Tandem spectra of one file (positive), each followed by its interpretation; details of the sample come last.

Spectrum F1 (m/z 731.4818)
93.072 5
97.102 5 [C7H13+]
176.992 4 [C3H7NaO5P+]
195.004 100
196.006 5
348.837 5
382.184 4
537.489 16
537.539 7
538.492 7
559.468 4
731.484 20 [C37H73NaO10P+ (precursor)]
Result: Best ion formula, uncertain: C37H73NaO10P+. RT = 8.2 min

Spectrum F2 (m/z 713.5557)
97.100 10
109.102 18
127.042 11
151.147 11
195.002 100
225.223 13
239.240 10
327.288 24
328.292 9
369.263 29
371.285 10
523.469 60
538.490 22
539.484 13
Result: Low-mass fragments fit 109.102 C8H13+, 97.100 C7H13+. No formula scored well. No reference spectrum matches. RT = 8.8 min

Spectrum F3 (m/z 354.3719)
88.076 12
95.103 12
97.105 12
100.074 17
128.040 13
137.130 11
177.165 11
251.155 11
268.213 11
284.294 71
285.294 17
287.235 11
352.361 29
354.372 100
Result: Best ion formula, uncertain: C23H48NO+. This scan alone may not settle the call. RT = 9.5 min

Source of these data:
Instrument: maXis
Sample: run type: blank
Project: Cave Bacteria Metabolic Profiling
MassIVE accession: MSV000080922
